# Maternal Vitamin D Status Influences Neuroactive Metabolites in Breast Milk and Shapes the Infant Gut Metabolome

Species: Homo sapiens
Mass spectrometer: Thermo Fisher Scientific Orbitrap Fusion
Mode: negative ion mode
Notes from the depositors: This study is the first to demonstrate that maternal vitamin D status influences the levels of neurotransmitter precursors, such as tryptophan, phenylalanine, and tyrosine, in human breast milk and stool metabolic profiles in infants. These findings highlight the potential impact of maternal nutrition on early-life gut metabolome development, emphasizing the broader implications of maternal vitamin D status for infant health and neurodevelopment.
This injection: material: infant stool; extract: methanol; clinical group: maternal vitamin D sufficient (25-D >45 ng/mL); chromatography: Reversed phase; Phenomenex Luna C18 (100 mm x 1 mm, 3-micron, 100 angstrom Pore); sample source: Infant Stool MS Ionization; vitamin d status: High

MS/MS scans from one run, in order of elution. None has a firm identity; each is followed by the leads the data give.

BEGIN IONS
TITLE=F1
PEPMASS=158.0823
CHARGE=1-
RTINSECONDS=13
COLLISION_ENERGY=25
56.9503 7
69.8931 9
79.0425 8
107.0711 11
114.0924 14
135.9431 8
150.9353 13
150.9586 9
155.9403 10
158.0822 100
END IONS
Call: Best ion formula, uncertain: C7H12NO3-.

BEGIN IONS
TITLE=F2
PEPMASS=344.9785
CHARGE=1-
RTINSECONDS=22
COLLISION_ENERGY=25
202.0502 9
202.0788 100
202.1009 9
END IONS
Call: Ranked ion formulas (unconfirmed): C16H11BrClN2- (score 0.20, explains 44%). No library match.

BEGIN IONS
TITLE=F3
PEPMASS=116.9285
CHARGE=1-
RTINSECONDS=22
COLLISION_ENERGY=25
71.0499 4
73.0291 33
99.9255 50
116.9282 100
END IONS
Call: No formula scored well. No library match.

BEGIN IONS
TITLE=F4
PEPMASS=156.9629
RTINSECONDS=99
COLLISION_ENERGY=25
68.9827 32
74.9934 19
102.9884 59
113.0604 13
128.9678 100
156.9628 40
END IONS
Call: Reads as inorganic or metal-containing ion.

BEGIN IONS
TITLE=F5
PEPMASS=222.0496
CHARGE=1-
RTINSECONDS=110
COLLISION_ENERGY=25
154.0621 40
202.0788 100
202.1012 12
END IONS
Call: Ion formula C7H9N3NaO4-; adduct and structure open. This ion alone may not settle the call. Much of the strong signal is not assigned to this ion.

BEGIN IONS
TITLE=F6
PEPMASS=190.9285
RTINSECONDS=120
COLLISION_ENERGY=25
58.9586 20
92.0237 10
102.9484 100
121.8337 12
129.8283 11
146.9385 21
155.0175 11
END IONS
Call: Reads as inorganic or metal-containing ion.

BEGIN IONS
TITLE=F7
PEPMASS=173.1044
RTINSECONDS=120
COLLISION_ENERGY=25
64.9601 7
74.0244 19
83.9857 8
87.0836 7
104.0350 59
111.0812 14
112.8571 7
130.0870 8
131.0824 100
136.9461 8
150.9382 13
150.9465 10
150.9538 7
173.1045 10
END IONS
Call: C6H13N4O2-; most likely C6H14N4O2 as [M-H]-. No structure assigned. A better scan would help confirm this.
Peak assignments: 74.0244 C2H4NO2- (loss of C4H9N3); 131.0824 C5H11N2O2- (loss of CH2N2); 173.1045 precursor
Ranked candidates for C6H14N4O2 [M-H]-: Arginine, NC(N)=NCCCC(N)C(=O)O, p=0.14; none of these, p=0.86

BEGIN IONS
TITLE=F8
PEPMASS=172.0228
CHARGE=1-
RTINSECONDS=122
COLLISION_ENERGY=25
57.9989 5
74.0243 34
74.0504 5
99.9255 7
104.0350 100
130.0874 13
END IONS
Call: Tentatively SERINE, NC(CO)C(=O)O (C3H7NO3, [M-H+HCOONa]-). This ion alone may not settle the call.
Peak assignments: 74.0243 C2H4NO2- (loss of C2H3NaO3); 104.0350 C3H6NO3- (loss of CHNaO2)

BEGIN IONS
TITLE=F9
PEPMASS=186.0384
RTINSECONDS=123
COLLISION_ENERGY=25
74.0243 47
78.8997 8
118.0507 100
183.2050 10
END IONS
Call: C5H9NNaO5-; most likely C4H9NO3 as [M-H+HCOONa]-. No structure assigned. This ion alone may not settle the call.
Peak assignments: 74.0243 C2H4NO2- (loss of C3H5NaO3); 118.0507 C4H8NO3- (loss of CHNaO2)

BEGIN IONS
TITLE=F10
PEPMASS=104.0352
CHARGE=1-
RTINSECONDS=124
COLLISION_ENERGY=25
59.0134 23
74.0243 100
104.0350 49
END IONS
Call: Tentatively SERINE, NC(CO)C(=O)O (C3H7NO3, [M-H]-). Likely class: Carboxylic acids and derivatives.
Peak assignments: 59.0134 C2H3O2- (loss of CH3NO); 74.0243 C2H4NO2- (loss of CH2O); 104.0350 precursor
Ranked candidates for C3H7NO3 [M-H]-: SERINE, NC(CO)C(=O)O, p=0.66; 2,3-dihydroxypropanamide, NC(=O)C(O)CO, p=0.08; none of these, p=0.26

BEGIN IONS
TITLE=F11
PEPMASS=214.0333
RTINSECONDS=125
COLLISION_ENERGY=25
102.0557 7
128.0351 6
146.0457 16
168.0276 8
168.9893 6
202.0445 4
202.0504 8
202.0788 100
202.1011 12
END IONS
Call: Ion formula C6H9NNaO6-; adduct and structure open. This ion alone may not settle the call. Much of the strong signal is not assigned to this ion.

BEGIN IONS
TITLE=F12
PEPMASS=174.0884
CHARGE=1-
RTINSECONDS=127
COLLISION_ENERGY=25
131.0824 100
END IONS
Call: C6H12N3O3-; most likely C6H13N3O3 as [M-H]-. No structure assigned.
Peak assignments: 131.0824 C5H11N2O2- (loss of HNCO)
Ranked candidates for C6H13N3O3 [M-H]-: Citrulline, NC(=O)NCCCC(N)C(=O)O, p=0.34; 5-amino-2-(carbamoylamino)pentanoic acid, NCCCC(NC(N)=O)C(=O)O, p=0.03; none of these, p=0.63

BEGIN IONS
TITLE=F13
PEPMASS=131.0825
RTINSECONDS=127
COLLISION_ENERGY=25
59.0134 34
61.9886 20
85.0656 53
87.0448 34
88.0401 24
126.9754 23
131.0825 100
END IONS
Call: Ion formula C5H11N2O2-; adduct and structure open.

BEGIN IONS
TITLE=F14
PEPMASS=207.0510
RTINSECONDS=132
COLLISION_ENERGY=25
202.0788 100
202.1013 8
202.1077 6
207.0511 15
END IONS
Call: Ion formula C7H11O7-; adduct and structure open. This ion alone may not settle the call. Much of the strong signal is not assigned to this ion.

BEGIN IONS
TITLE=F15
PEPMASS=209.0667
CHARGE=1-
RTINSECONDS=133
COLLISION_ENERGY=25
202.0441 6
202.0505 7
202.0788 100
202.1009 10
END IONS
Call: Ion formula C7H13O7-; adduct and structure open. Much of the strong signal is not assigned to this ion.

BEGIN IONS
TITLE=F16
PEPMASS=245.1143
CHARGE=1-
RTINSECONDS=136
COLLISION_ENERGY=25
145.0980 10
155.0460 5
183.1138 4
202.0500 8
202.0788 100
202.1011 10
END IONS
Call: No formula scored well. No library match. The spectrum may be mixed.

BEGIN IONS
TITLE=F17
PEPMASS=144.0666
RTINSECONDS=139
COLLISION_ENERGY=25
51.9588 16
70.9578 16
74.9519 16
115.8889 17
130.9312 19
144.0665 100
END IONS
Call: Ion formula C6H10NO3-; adduct and structure open.

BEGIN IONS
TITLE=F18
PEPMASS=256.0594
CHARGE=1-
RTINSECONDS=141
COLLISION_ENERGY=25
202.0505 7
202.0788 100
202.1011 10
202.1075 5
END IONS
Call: Ion formula C8H15ClNO6-; adduct and structure open. This ion alone may not settle the call. Much of the strong signal is not assigned to this ion.

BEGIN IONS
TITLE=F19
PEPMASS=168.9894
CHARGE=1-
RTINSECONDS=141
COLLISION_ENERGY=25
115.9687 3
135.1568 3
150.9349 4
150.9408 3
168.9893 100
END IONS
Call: Reads as inorganic or metal-containing ion.

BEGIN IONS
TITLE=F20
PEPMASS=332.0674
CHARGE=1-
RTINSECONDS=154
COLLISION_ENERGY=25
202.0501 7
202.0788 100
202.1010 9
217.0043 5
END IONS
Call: Ranked ion formulas (unconfirmed): C18H10N3O4- (score 0.57, explains 49%). Top candidate: [M-H]- of C18H11N3O4. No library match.

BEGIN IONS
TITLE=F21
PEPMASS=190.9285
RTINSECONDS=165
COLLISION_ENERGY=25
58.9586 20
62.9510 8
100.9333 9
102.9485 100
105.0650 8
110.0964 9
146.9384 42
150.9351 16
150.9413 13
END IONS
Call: Reads as inorganic or metal-containing ion.

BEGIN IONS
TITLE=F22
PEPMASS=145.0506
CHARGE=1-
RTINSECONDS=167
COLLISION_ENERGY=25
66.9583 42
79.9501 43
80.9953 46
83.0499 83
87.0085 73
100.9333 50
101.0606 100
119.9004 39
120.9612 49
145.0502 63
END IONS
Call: Ion formula C6H9O4-; adduct and structure open.

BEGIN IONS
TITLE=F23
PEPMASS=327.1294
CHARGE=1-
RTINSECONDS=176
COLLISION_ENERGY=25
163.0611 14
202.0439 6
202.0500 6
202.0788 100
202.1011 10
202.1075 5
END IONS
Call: Ion formula C12H23O10-; adduct and structure open. Much of the strong signal is not assigned to this ion.

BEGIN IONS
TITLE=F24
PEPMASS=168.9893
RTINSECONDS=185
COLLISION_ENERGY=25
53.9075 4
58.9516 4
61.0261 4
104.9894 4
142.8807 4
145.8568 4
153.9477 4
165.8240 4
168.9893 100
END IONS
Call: Reads as inorganic or metal-containing ion.

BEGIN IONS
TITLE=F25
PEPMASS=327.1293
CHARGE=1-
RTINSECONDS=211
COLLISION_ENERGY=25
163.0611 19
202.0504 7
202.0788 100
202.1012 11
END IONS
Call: Ion formula C12H23O10-; adduct and structure open. Much of the strong signal is not assigned to this ion.
